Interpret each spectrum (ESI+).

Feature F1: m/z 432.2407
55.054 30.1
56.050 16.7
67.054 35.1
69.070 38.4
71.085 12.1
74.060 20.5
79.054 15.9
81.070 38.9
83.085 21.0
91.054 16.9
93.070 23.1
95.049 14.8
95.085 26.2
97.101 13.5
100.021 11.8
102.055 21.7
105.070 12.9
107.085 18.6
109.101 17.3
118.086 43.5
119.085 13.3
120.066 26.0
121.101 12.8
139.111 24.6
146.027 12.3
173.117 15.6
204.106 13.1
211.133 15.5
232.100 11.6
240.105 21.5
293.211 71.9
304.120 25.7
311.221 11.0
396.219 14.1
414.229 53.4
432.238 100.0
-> Precursor loses 2 H2O to 396.219. By mass alone: 139.111 C9H15O+, 120.066 C4H10NO3+, 119.085 C9H11+, 118.086 C5H12NO2+, 109.101 C8H13+, 107.085 C8H11+, 105.070 C8H9+, 102.055 C4H8NO2+, 97.101 C7H13+, 95.085 C7H11+, 95.049 C6H7O+, 93.070 C7H9+, 91.054 C7H7+, 83.085 C6H11+, 81.070 C6H9+, 79.054 C6H7+, 74.060 C3H8NO+, 71.085 C5H11+, 69.070 C5H9+, 67.054 C5H7+, 56.050 C3H6N+, 55.054 C4H7+. Eluted at 5.2 min.

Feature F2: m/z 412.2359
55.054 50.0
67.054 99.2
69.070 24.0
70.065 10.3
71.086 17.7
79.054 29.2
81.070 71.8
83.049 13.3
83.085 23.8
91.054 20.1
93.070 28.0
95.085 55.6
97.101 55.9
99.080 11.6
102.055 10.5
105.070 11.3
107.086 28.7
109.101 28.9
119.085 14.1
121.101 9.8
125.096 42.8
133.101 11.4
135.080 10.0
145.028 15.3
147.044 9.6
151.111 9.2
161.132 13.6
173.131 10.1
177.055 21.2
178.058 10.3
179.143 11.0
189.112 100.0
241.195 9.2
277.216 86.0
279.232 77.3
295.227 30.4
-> C18H38NO7S+; most likely C18H34O7S as [M+NH4]+. No structure assigned. Confidence 0.85. Eluted at 5.0 min.
Peak assignments: m/z 55.054 C4H7+ | m/z 67.054 C5H7+ | m/z 69.070 C5H9+ | m/z 71.086 C5H11+ | m/z 79.054 C6H7+ | m/z 81.070 C6H9+ | m/z 83.049 C5H7O+ | m/z 83.085 C6H11+ | m/z 91.054 C7H7+ | m/z 93.070 C7H9+ | m/z 95.085 C7H11+ | m/z 97.101 C7H13+ | m/z 99.080 C6H11O+ | m/z 105.070 C8H9+ | m/z 107.086 C8H11+ | m/z 109.101 C8H13+ | m/z 119.085 C9H11+ | m/z 125.096 C8H13O+ | m/z 133.101 C10H13+ | m/z 135.080 C9H11O+ | m/z 145.028 C9H5O2+ | m/z 147.044 C9H7O2+ | m/z 151.111 C10H15O+ | m/z 161.132 C12H17+ | m/z 173.131 C13H17+ | m/z 177.055 C10H9O3+ | m/z 179.143 C12H19O+ | m/z 189.112 C9H17O4+

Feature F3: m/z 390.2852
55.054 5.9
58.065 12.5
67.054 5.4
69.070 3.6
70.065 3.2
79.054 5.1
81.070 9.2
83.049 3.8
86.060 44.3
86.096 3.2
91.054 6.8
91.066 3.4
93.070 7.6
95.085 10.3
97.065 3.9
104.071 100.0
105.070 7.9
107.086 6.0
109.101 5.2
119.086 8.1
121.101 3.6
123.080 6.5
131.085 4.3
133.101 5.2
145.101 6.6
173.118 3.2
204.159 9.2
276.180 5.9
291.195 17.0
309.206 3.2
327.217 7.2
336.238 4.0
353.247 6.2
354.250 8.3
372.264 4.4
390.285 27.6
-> Tentative composition C20H40NO6+. A better scan would help confirm this. Confidence 0.73. Eluted at 4.9 min.
Peak assignments: m/z 55.054 C4H7+ | m/z 58.065 C3H8N+ | m/z 67.054 C5H7+ | m/z 79.054 C6H7+ | m/z 81.070 C6H9+ | m/z 86.060 C4H8NO+ | m/z 91.054 C7H7+ | m/z 93.070 C7H9+ | m/z 95.085 C7H11+ | m/z 104.071 C4H10NO2+ | m/z 105.070 C8H9+ | m/z 107.086 C8H11+ | m/z 109.101 C8H13+ | m/z 119.086 C9H11+ | m/z 123.080 C8H11O+ | m/z 131.085 C10H11+ | m/z 133.101 C10H13+ | m/z 145.101 C11H13+ | m/z 204.159 C10H22NO3+ loss of C10H18O3 | m/z 276.180 C13H26NO5+ loss of C7H14O | m/z 291.195 C18H27O3+ loss of C2H13NO3 | m/z 327.217 C18H31O5+ loss of C2H9NO | m/z 336.238 C16H34NO6+ loss of C4H6 | m/z 390.285 C20H40NO6+ precursor

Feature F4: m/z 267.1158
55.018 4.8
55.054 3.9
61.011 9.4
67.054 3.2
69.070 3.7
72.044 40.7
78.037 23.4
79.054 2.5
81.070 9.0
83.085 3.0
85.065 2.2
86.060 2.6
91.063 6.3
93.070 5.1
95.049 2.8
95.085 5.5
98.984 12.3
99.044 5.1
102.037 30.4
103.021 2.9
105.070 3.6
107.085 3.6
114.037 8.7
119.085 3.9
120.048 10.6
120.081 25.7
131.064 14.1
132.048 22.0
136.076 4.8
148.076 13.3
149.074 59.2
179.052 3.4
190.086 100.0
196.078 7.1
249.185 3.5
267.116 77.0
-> Likely 3-[(2-phenylacetyl)amino]-N-(2-sulfanylethyl)propanamide, O=C(CCNC(=O)Cc1ccccc1)NCCS (C13H18N2O2S, [M+H]+). Confidence 0.72. Eluted at 5.1 min.
Peak assignments: m/z 55.018 C3H3O+ | m/z 61.011 C2H5S+ | m/z 72.044 C3H6NO+ loss of C10H13NOS | m/z 78.037 C2H8NS+ loss of C11H11NO2 | m/z 81.070 C6H9+ loss of C7H10N2O2S | m/z 93.070 C7H9+ (piece *Cc1ccccc1) | m/z 95.085 C7H11+ loss of C6H8N2O2S | m/z 99.044 C5H7O2+ loss of C8H12N2S | m/z 102.037 C4H8NS+ loss of C9H11NO2 | m/z 114.037 C5H8NS+ loss of C8H11NO2 | m/z 120.048 C4H10NOS+ (piece *CC(=O)NCCS) | m/z 120.081 C8H10N+ loss of C5H9NO2S | m/z 131.064 C5H11N2S+ loss of C8H8O2 | m/z 132.048 C5H10NOS+ (piece *CCC(=O)NCCS) | m/z 136.076 C8H10NO+ (piece *NC(=O)Cc1ccccc1) | m/z 148.076 C9H10NO+ (piece *CNC(=O)Cc1ccccc1) | m/z 149.074 C5H13N2OS+ (piece *NCCC(=O)NCCS) | m/z 190.086 C11H12NO2+ (piece *C(=O)CCNC(=O)Cc1ccccc1) | m/z 196.078 C10H14NOS+ loss of C3H5NO | m/z 267.116 C13H19N2O2S+ precursor
Ranked candidates for C13H18N2O2S [M+H]+: 0.72 3-[(2-phenylacetyl)amino]-N-(2-sulfanylethyl)propanamide, O=C(CCNC(=O)Cc1ccccc1)NCCS | 0.28 not listed

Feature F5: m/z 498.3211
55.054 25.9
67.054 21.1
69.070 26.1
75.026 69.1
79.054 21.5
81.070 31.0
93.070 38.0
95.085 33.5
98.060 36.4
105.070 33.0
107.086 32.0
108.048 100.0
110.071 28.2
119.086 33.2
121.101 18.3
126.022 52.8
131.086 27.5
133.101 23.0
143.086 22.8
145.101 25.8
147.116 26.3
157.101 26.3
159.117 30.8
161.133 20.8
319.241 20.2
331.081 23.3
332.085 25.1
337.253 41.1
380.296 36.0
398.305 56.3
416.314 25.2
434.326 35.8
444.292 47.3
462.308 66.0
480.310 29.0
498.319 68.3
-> Precursor loses H2O to 480.310. By mass alone: 161.133 C12H17+, 159.117 C12H15+, 157.101 C12H13+, 147.116 C11H15+, 145.101 C11H13+, 143.086 C11H11+, 133.101 C10H13+, 131.086 C10H11+, 119.086 C9H11+, 110.071 C5H8N3+, 107.086 C8H11+, 105.070 C8H9+, 98.060 C5H8NO+, 95.085 C7H11+, 93.070 C7H9+, 81.070 C6H9+, 79.054 C6H7+, 69.070 C5H9+, 67.054 C5H7+, 55.054 C4H7+. Eluted at 5.2 min.

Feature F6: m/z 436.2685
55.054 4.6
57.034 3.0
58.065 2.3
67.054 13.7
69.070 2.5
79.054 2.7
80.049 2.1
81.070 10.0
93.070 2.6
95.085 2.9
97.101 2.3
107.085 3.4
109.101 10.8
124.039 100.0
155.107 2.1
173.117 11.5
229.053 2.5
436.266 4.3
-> Tentative composition C24H38NO6+. This spectrum alone may not be enough to confirm it. Confidence 0.58. Eluted at 5.1 min.
Peak assignments: m/z 55.054 C4H7+ | m/z 67.054 C5H7+ | m/z 81.070 C6H9+ | m/z 109.101 C8H13+ | m/z 173.117 C9H17O3+ | m/z 436.266 C24H38NO6+ precursor

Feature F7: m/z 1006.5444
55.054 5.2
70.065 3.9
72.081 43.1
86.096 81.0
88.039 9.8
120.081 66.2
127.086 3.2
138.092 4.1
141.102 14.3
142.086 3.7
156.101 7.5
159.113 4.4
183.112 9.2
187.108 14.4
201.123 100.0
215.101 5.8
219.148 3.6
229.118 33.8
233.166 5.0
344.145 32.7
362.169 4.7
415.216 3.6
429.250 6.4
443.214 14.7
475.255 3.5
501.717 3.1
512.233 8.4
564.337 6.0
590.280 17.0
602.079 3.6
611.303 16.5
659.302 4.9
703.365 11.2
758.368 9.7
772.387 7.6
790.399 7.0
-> C47H76N9O15+; most likely C47H75N9O15 as [M+H]+. No structure assigned. Confidence 0.71. Eluted at 5.2 min.
Peak assignments: m/z 55.054 C4H7+ | m/z 72.081 C4H10N+ | m/z 86.096 C5H12N+ | m/z 88.039 C3H6NO2+ | m/z 120.081 C8H10N+ | m/z 138.092 C8H12NO+ | m/z 141.102 C7H13N2O+ | m/z 156.101 C8H14NO2+ | m/z 159.113 C7H15N2O2+ | m/z 183.112 C9H15N2O2+ | m/z 187.108 C8H15N2O3+ | m/z 201.123 C9H17N2O3+ | m/z 229.118 C10H17N2O4+ | m/z 233.166 C14H21N2O+ | m/z 344.145 C14H22N3O7+

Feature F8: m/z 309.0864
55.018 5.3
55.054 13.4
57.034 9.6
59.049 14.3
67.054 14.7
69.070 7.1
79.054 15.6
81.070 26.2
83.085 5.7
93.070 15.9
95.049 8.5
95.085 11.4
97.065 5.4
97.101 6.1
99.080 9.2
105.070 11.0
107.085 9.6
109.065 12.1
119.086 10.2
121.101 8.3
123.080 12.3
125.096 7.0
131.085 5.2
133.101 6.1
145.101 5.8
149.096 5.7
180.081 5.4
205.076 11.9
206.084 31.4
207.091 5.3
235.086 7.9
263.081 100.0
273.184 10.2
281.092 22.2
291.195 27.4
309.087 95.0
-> Likely Flazin, O=C(O)c1cc2c([nH]c3ccccc32)c(-c2ccc(CO)o2)n1 (C17H12N2O4, [M+H]+). Likely class: Harmala alkaloids. Confidence 0.71. Eluted at 5.1 min.
Peak assignments: m/z 55.018 C3H3O+ | m/z 57.034 C3H5O+ | m/z 67.054 C5H7+ | m/z 79.054 C6H7+ | m/z 95.049 C6H7O+ | m/z 180.081 C13H10N+ loss of C4H3NO4 | m/z 205.076 C14H9N2+ loss of C3H4O4 | m/z 206.084 C14H10N2+• | m/z 207.091 C14H11N2+ loss of C3H2O4 | m/z 235.086 C15H11N2O+ loss of C2H2O3 | m/z 263.081 C16H11N2O2+ loss of CH2O2 | m/z 281.092 C16H13N2O3+ loss of CO | m/z 309.087 C17H13N2O4+ precursor
Ranked candidates for C17H12N2O4 [M+H]+: 0.71 Flazin, O=C(O)c1cc2c([nH]c3ccccc32)c(-c2ccc(CO)o2)n1 | 0.29 not listed

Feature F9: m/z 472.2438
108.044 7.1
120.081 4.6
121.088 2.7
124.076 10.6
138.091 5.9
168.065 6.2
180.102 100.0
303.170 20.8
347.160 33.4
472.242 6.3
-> Tentative composition C25H34N3O6+. Another ion of the same compound would help confirm this. Confidence 0.87. Eluted at 4.9 min.
Peak assignments: m/z 108.044 C6H6NO+ | m/z 120.081 C8H10N+ | m/z 124.076 C7H10NO+ | m/z 138.091 C8H12NO+ | m/z 168.065 C8H10NO3+ | m/z 180.102 C10H14NO2+ | m/z 303.170 C17H23N2O3+ loss of C8H11NO3 | m/z 347.160 C18H23N2O5+ loss of C7H11NO | m/z 472.242 C25H34N3O6+ precursor

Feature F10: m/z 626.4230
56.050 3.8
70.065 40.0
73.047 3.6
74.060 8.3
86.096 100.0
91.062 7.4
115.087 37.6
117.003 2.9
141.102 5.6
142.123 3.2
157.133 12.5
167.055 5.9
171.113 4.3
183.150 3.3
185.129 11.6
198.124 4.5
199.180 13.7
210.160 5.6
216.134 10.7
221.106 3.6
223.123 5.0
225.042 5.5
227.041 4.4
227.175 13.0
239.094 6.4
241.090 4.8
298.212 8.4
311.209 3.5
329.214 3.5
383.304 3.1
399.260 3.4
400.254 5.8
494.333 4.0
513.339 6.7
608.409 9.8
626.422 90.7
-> C30H56N7O7+; most likely C30H55N7O7 as [M+H]+. No structure assigned. Likely class: Carboxylic acids and derivatives. Confidence 0.76. Eluted at 5.0 min.
Peak assignments: m/z 70.065 C4H8N+ | m/z 74.060 C3H8NO+ | m/z 86.096 C5H12N+ | m/z 115.087 C5H11N2O+ | m/z 141.102 C7H13N2O+ | m/z 157.133 C8H17N2O+ | m/z 171.113 C8H15N2O2+ | m/z 185.129 C9H17N2O2+ | m/z 198.124 C9H16N3O2+ | m/z 199.180 C11H23N2O+ | m/z 210.160 C11H20N3O+ | m/z 216.134 C9H18N3O3+ | m/z 223.123 C15H15N2+ | m/z 227.041 C7H7N4O5+ | m/z 227.175 C12H23N2O2+ | m/z 298.212 C15H28N3O3+ | m/z 400.254 C18H34N5O5+ | m/z 494.333 C25H44N5O5+ loss of C5H12N2O2 | m/z 513.339 C24H45N6O6+ loss of C6H11NO | m/z 626.422 C30H56N7O7+ precursor

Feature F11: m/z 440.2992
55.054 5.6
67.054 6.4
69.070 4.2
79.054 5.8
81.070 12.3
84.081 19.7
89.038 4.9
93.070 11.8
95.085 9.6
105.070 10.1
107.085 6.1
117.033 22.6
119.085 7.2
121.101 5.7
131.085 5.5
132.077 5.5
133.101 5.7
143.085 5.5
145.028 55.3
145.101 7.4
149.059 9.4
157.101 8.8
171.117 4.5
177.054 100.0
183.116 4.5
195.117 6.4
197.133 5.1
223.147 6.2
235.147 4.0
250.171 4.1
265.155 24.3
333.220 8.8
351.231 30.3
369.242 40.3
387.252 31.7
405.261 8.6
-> C24H42NO6+; most likely C24H38O6 as [M+NH4]+. No structure assigned. A better scan would help confirm this. Confidence 0.87. Eluted at 5.0 min.
Peak assignments: m/z 55.054 C4H7+ | m/z 67.054 C5H7+ | m/z 69.070 C5H9+ | m/z 79.054 C6H7+ | m/z 81.070 C6H9+ | m/z 89.038 C7H5+ | m/z 93.070 C7H9+ | m/z 95.085 C7H11+ | m/z 105.070 C8H9+ | m/z 107.085 C8H11+ | m/z 117.033 C8H5O+ | m/z 119.085 C9H11+ | m/z 131.085 C10H11+ | m/z 133.101 C10H13+ | m/z 143.085 C11H11+ | m/z 145.028 C9H5O2+ | m/z 145.101 C11H13+ | m/z 149.059 C9H9O2+ | m/z 157.101 C12H13+ | m/z 171.117 C13H15+ | m/z 177.054 C10H9O3+ | m/z 183.116 C14H15+ | m/z 195.117 C15H15+ | m/z 197.133 C15H17+ | m/z 223.147 C17H19+ | m/z 351.231 C24H31O2+ loss of H11NO4 | m/z 369.242 C24H33O3+ loss of H9NO3 | m/z 387.252 C24H35O4+ loss of 2 H2O + NH3
Ranked candidates for C24H38O6 [M+NH4]+: 0.12 CC(C=CC(=O)O)C1CCC2C3C(O)C(O)C4CC(O)CCC4(C)C3CC(O)C12C | 0.04 CC(CCC(=O)O)C1CCC2C3C(O)CC4CC(=O)C(O)CC4(C)C3CC(O)C12C | 0.04 CC(CCC(=O)O)C1CCC2C3C(O)CC4CC(O)CCC4(C)C3(O)CC(=O)C12C | 0.03 CC(CCC(=O)O)C1CCC2C3C(O)CC4CC(O)CCC4(C)C3C(O)C(=O)C12C | 0.03 Monoketocholic acid, CC(CCC(=O)O)C1CCC2C3C(O)CC4CC(O)CC(=O)C4(C)C3CC(O)C12C | 0.74 not listed

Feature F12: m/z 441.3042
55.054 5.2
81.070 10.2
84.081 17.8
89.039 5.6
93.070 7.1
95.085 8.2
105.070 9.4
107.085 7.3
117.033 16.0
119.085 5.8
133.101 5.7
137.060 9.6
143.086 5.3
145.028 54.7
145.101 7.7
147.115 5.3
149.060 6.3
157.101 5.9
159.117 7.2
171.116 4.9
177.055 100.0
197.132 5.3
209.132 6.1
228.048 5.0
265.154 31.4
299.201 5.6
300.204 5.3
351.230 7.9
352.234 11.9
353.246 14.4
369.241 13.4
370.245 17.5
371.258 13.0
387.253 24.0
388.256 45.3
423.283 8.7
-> Tentative composition C24H42NO6+. The selected precursor is its M+1 isotope peak. Confidence 0.60. Eluted at 5.1 min.

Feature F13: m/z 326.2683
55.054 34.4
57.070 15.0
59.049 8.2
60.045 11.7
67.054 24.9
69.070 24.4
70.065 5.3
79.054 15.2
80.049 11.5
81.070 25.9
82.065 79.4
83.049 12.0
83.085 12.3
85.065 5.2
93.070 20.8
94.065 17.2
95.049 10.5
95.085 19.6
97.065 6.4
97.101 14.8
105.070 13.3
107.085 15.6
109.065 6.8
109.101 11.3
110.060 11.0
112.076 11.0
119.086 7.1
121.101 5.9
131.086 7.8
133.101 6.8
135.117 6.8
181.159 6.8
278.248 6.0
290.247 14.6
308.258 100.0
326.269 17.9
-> A weak lead: SPB 19:3;O3, C19H35NO3, [M+H]+. Confidence 0.75. Eluted at 5.0 min.
Peak assignments: m/z 55.054 C4H7+ | m/z 57.070 C4H9+ | m/z 59.049 C3H7O+ | m/z 60.045 C2H6NO+ | m/z 67.054 C5H7+ | m/z 69.070 C5H9+ | m/z 70.065 C4H8N+ | m/z 79.054 C6H7+ | m/z 80.049 C5H6N+ | m/z 81.070 C6H9+ | m/z 82.065 C5H8N+ | m/z 83.049 C5H7O+ | m/z 83.085 C6H11+ | m/z 85.065 C5H9O+ | m/z 93.070 C7H9+ | m/z 94.065 C6H8N+ | m/z 95.049 C6H7O+ | m/z 95.085 C7H11+ | m/z 97.065 C6H9O+ | m/z 97.101 C7H13+ | m/z 105.070 C8H9+ | m/z 107.085 C8H11+ | m/z 109.065 C7H9O+ | m/z 109.101 C8H13+ | m/z 110.060 C6H8NO+ | m/z 112.076 C6H10NO+ | m/z 119.086 C9H11+ | m/z 131.086 C10H11+ loss of C9H25NO3 | m/z 133.101 C10H13+ loss of C9H23NO3 | m/z 135.117 C10H15+ loss of C9H21NO3 | m/z 181.159 C12H21O+ loss of C7H15NO2 | m/z 278.248 C18H32NO+ loss of CH4O2 | m/z 290.247 C19H32NO+ loss of 2 H2O | m/z 308.258 C19H34NO2+ loss of H2O | m/z 326.269 C19H36NO3+ precursor

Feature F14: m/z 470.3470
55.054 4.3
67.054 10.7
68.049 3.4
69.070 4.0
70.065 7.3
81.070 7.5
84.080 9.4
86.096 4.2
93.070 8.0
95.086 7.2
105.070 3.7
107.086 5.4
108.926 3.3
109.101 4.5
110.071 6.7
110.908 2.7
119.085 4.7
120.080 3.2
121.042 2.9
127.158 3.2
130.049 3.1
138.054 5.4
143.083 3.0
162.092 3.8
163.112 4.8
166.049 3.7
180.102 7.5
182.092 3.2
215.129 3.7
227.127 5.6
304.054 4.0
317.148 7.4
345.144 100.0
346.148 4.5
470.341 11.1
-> Tentative composition C26H48NO6+. Some main peaks are unassigned, so the spectrum may be mixed. Eluted at 5.1 min.

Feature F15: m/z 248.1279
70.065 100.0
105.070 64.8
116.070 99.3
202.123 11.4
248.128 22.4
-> [M+H]+ of C14H17NO3; best candidate, uncertain: 1-(3-phenylpropanoyl)pyrrolidine-2-carboxylic acid, O=C(O)C1CCCN1C(=O)CCc1ccccc1. Likely class: Carboxylic acids and derivatives. Confidence 0.69. Eluted at 5.0 min.
Peak assignments: m/z 70.065 C4H8N+ loss of C10H10O3 | m/z 105.070 C8H9+ loss of C6H9NO3 | m/z 116.070 C5H10NO2+ loss of C9H8O | m/z 202.123 C13H16NO+ loss of CH2O2 | m/z 248.128 C14H18NO3+ precursor
Ranked candidates for C14H17NO3 [M+H]+: 0.69 1-(3-phenylpropanoyl)pyrrolidine-2-carboxylic acid, O=C(O)C1CCCN1C(=O)CCc1ccccc1 | 0.31 not listed

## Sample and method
Organism: Mus musculus
MS platform: Q Exactive
Preparation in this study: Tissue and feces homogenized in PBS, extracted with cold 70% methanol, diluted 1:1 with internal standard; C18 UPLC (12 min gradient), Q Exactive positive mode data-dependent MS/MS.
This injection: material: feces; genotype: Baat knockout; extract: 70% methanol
Title: BAAT knockout mouse metabolome
